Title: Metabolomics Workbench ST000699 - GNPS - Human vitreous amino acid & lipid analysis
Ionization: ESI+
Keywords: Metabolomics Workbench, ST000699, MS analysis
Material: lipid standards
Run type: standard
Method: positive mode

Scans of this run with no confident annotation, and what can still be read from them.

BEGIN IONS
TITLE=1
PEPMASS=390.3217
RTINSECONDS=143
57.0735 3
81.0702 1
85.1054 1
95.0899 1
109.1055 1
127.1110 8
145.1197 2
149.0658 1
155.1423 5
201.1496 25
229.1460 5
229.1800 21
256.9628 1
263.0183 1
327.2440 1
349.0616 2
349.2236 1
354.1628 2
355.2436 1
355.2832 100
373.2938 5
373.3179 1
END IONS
Tentative composition C21H44NO5+.
Annotated peaks: 373.2938 C21H41O5+ (loss of NH3); 355.2832 C21H39O4+ (loss of H2O + NH3); 229.1800 C13H25O3+ (loss of C8H19NO2); 201.1496 C11H21O3+ (loss of C10H23NO2); 155.1423 C10H19O+; 127.1110 C8H15O+

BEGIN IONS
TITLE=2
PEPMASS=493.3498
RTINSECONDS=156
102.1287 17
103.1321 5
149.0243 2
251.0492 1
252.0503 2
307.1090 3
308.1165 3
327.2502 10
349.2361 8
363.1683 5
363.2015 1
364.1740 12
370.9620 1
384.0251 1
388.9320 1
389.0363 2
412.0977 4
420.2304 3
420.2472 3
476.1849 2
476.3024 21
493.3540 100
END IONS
Ion formula C27H50NaO6+; adduct and structure open.

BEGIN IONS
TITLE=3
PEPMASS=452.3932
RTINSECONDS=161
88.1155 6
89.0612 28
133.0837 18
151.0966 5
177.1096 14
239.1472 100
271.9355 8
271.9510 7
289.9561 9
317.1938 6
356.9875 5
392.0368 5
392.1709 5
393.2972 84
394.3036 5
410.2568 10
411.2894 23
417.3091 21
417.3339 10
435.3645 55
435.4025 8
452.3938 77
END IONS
Tentative composition C24H54NO6+. This scan alone may not settle the call.

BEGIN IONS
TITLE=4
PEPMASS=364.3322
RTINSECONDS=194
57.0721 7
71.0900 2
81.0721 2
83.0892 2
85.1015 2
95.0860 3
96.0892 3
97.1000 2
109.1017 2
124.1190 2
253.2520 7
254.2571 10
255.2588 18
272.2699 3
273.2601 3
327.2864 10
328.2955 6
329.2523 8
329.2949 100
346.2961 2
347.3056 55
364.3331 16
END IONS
Precursor loses NH3 to 347.3056, H2O + NH3 to 329.2949. Tentative formulas, best first: C22H42N3O+ 0.97. Top candidate: [M+H]+ of C22H41N3O. If C22H42N3O+: assigned ions: 347.3056 C22H39N2O+, 329.2949 C22H37N2+. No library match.

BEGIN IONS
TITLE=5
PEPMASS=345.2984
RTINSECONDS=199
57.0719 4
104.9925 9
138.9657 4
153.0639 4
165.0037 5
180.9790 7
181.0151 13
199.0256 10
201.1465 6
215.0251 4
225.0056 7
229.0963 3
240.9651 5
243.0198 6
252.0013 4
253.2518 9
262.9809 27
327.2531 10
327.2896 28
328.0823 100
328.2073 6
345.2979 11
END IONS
Tentative composition C20H41O4+. Much of the strong signal is not assigned to this ion.

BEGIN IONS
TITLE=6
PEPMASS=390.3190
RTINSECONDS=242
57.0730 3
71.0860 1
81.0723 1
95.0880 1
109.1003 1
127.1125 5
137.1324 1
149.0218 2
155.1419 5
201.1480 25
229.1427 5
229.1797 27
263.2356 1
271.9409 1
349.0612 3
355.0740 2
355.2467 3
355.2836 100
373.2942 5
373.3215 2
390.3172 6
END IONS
Tentative composition C21H44NO5+.
Annotated peaks: 373.2942 C21H41O5+ (loss of NH3); 355.2836 C21H39O4+ (loss of H2O + NH3); 229.1797 C13H25O3+ (loss of C8H19NO2); 201.1480 C11H21O3+ (loss of C10H23NO2); 127.1125 C8H15O+

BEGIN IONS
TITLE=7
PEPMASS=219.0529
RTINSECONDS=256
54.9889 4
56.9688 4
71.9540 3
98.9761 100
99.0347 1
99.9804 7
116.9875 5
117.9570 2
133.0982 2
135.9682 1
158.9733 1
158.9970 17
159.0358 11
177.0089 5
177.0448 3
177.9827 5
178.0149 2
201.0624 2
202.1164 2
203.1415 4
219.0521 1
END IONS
Reads as metal adduct ion.

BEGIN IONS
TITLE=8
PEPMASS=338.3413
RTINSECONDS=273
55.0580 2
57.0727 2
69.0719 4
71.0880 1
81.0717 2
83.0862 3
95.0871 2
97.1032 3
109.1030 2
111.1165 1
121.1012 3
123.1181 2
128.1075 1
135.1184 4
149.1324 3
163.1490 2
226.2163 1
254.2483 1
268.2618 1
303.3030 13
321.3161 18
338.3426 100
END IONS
Tentative composition C22H44NO+. This ion alone may not settle the call.

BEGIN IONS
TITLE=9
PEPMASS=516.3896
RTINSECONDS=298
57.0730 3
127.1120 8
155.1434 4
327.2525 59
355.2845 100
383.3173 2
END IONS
Tentative formulas, best first: C28H54NO7+ 0.78. If C28H54NO7+: fragments: 355.2845 C21H39O4+, 327.2525 C19H35O4+, 127.1120 C8H15O+. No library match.

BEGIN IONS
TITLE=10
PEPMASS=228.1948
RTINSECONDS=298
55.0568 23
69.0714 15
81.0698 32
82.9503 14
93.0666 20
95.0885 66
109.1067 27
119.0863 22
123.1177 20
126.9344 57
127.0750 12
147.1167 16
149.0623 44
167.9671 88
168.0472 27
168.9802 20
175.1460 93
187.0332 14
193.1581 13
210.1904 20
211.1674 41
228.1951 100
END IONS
Ion formula C13H26NO2+; adduct and structure open. Much of the strong signal is not assigned to this ion.

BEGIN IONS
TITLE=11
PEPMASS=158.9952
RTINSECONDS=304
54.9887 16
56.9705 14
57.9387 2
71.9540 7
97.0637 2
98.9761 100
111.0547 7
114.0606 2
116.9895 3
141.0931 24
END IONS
Reads as inorganic or metal-containing ion.

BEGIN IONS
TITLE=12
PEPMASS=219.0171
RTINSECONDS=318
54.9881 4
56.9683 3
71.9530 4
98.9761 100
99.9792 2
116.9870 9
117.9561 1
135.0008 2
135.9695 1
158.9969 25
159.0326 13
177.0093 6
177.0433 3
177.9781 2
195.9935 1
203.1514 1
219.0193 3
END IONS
Reads as metal adduct ion.

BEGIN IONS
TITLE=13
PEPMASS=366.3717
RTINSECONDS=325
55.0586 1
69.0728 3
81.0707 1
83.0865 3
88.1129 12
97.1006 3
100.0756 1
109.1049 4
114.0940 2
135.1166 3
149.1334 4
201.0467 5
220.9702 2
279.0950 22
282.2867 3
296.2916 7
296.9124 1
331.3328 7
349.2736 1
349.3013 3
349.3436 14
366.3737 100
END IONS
Fragments with one fitting formula: 149.1334 C11H17+, 135.1166 C10H15+, 97.1006 C7H13+, 88.1129 C5H14N+, 83.0865 C6H11+, 81.0707 C6H9+. No formula scored well. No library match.

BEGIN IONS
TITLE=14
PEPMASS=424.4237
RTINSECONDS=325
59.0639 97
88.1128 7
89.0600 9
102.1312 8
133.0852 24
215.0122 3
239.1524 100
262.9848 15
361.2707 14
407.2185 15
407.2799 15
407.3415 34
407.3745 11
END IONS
Fragments with one fitting formula: 89.0600 C4H9O2+, 88.1128 C5H14N+. No formula scored well. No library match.

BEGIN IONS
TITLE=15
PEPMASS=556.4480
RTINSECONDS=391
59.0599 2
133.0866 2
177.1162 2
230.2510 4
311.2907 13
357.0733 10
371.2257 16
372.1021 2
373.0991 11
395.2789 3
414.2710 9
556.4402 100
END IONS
Fragments with one fitting formula: 133.0866 C6H13O3+, 59.0599 C2H7N2+. No formula scored well. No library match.

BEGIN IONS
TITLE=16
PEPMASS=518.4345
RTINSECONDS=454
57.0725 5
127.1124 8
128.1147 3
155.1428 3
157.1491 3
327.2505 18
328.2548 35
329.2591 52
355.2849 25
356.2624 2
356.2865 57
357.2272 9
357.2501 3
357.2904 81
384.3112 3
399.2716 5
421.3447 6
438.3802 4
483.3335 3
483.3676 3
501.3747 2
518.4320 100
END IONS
Tentative formulas, best first: C29H61NO4P+ 0.76. Top candidate: [M+H]+ of C29H60NO4P. If C29H61NO4P+: peaks explained: 421.3447 C23H50O4P+, 127.1124 C8H15O+. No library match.

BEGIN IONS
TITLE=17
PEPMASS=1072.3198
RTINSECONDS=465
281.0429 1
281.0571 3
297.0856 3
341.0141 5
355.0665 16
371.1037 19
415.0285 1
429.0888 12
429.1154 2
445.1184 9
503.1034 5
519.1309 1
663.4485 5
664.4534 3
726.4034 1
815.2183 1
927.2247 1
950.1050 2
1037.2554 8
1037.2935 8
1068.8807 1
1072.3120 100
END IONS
Reads as siloxane background ion.

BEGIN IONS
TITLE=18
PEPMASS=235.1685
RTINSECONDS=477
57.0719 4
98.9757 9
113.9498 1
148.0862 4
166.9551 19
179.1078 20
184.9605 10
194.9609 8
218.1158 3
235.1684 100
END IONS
Likely formula C15H22O2 ([M+H]+, ion C15H23O2+).

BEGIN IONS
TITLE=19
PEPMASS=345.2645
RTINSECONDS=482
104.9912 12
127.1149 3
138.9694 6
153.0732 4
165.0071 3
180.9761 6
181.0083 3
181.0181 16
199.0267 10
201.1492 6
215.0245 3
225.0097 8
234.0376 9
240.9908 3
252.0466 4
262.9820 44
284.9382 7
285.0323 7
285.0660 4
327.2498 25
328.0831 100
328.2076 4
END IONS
Tentative composition C19H37O5+. Much of the strong signal is not assigned to this ion.

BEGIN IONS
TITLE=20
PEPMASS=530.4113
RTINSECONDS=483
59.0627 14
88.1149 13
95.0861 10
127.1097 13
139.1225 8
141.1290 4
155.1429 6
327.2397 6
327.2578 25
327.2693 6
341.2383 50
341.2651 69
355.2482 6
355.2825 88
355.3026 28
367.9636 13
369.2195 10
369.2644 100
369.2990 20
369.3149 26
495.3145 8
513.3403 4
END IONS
Fragments with one fitting formula: 139.1225 C8H15N2+, 95.0861 C7H11+. No formula scored well. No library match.

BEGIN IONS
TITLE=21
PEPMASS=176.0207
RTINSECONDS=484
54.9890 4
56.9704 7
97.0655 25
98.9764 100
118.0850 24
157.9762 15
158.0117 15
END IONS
Precursor loses H2O to 158.0117. No formula scored well. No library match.

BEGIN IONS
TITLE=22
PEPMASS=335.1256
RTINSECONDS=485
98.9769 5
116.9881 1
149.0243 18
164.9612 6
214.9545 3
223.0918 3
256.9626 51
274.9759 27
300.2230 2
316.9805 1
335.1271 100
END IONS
Tentative composition C19H20NaO4+.
